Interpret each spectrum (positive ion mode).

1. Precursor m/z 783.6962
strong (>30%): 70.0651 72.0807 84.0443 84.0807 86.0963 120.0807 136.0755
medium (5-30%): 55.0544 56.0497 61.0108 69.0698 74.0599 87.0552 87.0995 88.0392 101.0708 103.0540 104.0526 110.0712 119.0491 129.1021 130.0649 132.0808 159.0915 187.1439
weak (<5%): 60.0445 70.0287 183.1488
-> Low-mass fragments fit 159.0915 C10H11N2+, 136.0755 C8H10NO+, 132.0808 C9H10N+, 130.0649 C9H8N+, 129.1021 C6H13N2O+, 120.0807 C8H10N+, 110.0712 C5H8N3+, 103.0540 C8H7+, 101.0708 C4H9N2O+, 88.0392 C3H6NO2+, 87.0552 C3H7N2O+, 86.0963 C5H12N+, 84.0807 C5H10N+, 84.0443 C4H6NO+, 74.0599 C3H8NO+, 72.0807 C4H10N+, 70.0651 C4H8N+, 69.0698 C5H9+, 56.0497 C3H6N+, 55.0544 C4H7+. Commonly read as 159.0915 (tryptophan immonium), 136.0755 (tyrosine immonium), 120.0807 (phenylalanine immonium), though other structures fit. RT = 5.0 min

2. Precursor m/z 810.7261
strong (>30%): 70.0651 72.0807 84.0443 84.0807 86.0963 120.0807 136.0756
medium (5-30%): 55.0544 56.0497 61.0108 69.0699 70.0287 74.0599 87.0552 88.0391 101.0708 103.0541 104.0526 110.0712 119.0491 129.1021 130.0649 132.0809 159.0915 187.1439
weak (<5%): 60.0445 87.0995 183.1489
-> Low-mass fragments fit 159.0915 C10H11N2+, 136.0756 C8H10NO+, 132.0809 C9H10N+, 130.0649 C9H8N+, 129.1021 C6H13N2O+, 120.0807 C8H10N+, 110.0712 C5H8N3+, 103.0541 C8H7+, 101.0708 C4H9N2O+, 88.0391 C3H6NO2+, 87.0552 C3H7N2O+, 86.0963 C5H12N+, 84.0807 C5H10N+, 84.0443 C4H6NO+, 74.0599 C3H8NO+, 72.0807 C4H10N+, 70.0651 C4H8N+, 70.0287 C3H4NO+, 69.0699 C5H9+, 56.0497 C3H6N+, 55.0544 C4H7+. Commonly read as 159.0915 (tryptophan immonium), 136.0756 (tyrosine immonium), 120.0807 (phenylalanine immonium), though other structures fit. RT = 5.0 min

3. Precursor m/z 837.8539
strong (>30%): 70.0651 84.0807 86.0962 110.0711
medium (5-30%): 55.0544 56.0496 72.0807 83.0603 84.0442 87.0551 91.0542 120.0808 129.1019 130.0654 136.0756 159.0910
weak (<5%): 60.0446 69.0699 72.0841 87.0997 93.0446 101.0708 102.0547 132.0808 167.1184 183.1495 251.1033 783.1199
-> Low-mass fragments fit 159.0910 C10H11N2+, 136.0756 C8H10NO+, 130.0654 C9H8N+, 129.1019 C6H13N2O+, 120.0808 C8H10N+, 110.0711 C5H8N3+, 91.0542 C7H7+, 87.0551 C3H7N2O+, 86.0962 C5H12N+, 84.0807 C5H10N+, 84.0442 C4H6NO+, 83.0603 C4H7N2+, 72.0807 C4H10N+, 70.0651 C4H8N+, 56.0496 C3H6N+, 55.0544 C4H7+. Commonly read as 120.0808 (phenylalanine immonium), 110.0711 (histidine immonium), 86.0962 (leucine or isoleucine immonium), though other structures fit. RT = 5.0 min

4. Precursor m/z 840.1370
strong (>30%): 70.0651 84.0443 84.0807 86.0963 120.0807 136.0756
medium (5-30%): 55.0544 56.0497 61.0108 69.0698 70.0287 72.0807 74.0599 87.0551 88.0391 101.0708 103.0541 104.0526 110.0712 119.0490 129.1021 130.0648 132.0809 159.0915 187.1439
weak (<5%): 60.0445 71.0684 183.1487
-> Low-mass fragments fit 159.0915 C10H11N2+, 136.0756 C8H10NO+, 132.0809 C9H10N+, 130.0648 C9H8N+, 129.1021 C6H13N2O+, 120.0807 C8H10N+, 110.0712 C5H8N3+, 103.0541 C8H7+, 101.0708 C4H9N2O+, 88.0391 C3H6NO2+, 87.0551 C3H7N2O+, 86.0963 C5H12N+, 84.0807 C5H10N+, 84.0443 C4H6NO+, 74.0599 C3H8NO+, 72.0807 C4H10N+, 70.0651 C4H8N+, 70.0287 C3H4NO+, 69.0698 C5H9+, 56.0497 C3H6N+, 55.0544 C4H7+. Commonly read as 136.0756 (tyrosine immonium), 120.0807 (phenylalanine immonium), 110.0712 (histidine immonium), though other structures fit. RT = 5.0 min

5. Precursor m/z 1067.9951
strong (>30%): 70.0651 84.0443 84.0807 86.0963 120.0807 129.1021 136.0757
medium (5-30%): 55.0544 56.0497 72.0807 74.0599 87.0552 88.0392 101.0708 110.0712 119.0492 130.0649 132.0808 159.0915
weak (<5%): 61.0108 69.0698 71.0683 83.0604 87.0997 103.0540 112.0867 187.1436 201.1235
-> Low-mass fragments fit 159.0915 C10H11N2+, 136.0757 C8H10NO+, 132.0808 C9H10N+, 130.0649 C9H8N+, 129.1021 C6H13N2O+, 120.0807 C8H10N+, 110.0712 C5H8N3+, 101.0708 C4H9N2O+, 88.0392 C3H6NO2+, 87.0552 C3H7N2O+, 86.0963 C5H12N+, 84.0807 C5H10N+, 84.0443 C4H6NO+, 74.0599 C3H8NO+, 72.0807 C4H10N+, 70.0651 C4H8N+, 56.0497 C3H6N+, 55.0544 C4H7+. Commonly read as 136.0757 (tyrosine immonium), 120.0807 (phenylalanine immonium), 110.0712 (histidine immonium), though other structures fit. RT = 5.0 min

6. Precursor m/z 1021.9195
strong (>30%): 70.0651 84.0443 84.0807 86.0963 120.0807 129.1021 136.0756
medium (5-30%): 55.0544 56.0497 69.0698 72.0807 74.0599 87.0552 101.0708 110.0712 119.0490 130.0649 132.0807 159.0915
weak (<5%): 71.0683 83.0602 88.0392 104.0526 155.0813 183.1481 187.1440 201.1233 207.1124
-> Low-mass fragments fit 159.0915 C10H11N2+, 136.0756 C8H10NO+, 132.0807 C9H10N+, 130.0649 C9H8N+, 129.1021 C6H13N2O+, 120.0807 C8H10N+, 110.0712 C5H8N3+, 101.0708 C4H9N2O+, 87.0552 C3H7N2O+, 86.0963 C5H12N+, 84.0807 C5H10N+, 84.0443 C4H6NO+, 74.0599 C3H8NO+, 72.0807 C4H10N+, 70.0651 C4H8N+, 69.0698 C5H9+, 56.0497 C3H6N+, 55.0544 C4H7+. Commonly read as 136.0756 (tyrosine immonium), 120.0807 (phenylalanine immonium), 110.0712 (histidine immonium), though other structures fit. RT = 5.0 min

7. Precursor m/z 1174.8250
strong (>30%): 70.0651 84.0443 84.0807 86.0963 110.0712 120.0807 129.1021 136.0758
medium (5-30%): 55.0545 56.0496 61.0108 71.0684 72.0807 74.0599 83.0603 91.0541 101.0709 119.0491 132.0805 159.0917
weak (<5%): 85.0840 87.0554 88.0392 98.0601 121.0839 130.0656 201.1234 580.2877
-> Low-mass fragments fit 159.0917 C10H11N2+, 136.0758 C8H10NO+, 132.0805 C9H10N+, 129.1021 C6H13N2O+, 120.0807 C8H10N+, 110.0712 C5H8N3+, 101.0709 C4H9N2O+, 91.0541 C7H7+, 86.0963 C5H12N+, 84.0807 C5H10N+, 84.0443 C4H6NO+, 83.0603 C4H7N2+, 74.0599 C3H8NO+, 72.0807 C4H10N+, 70.0651 C4H8N+, 56.0496 C3H6N+, 55.0545 C4H7+. Commonly read as 136.0758 (tyrosine immonium), 120.0807 (phenylalanine immonium), 110.0712 (histidine immonium), though other structures fit. RT = 5.1 min

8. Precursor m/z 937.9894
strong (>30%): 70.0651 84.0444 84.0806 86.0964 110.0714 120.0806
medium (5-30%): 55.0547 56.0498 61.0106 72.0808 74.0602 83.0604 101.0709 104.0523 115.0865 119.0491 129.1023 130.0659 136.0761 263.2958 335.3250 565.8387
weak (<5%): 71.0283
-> Low-mass fragments fit 136.0761 C8H10NO+, 129.1023 C6H13N2O+, 120.0806 C8H10N+, 115.0865 C5H11N2O+, 110.0714 C5H8N3+, 101.0709 C4H9N2O+, 86.0964 C5H12N+, 84.0806 C5H10N+, 84.0444 C4H6NO+, 83.0604 C4H7N2+, 74.0602 C3H8NO+, 72.0808 C4H10N+, 70.0651 C4H8N+, 56.0498 C3H6N+, 55.0547 C4H7+. Commonly read as 136.0761 (tyrosine immonium), 120.0806 (phenylalanine immonium), 110.0714 (histidine immonium), though other structures fit. RT = 5.1 min

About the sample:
Organism or sample type: Mus musculus
Acquired on: Q Exactive
This injection: extract: 70% methanol; genotype: wild type; material: liver
Project: BAAT knockout mouse metabolome
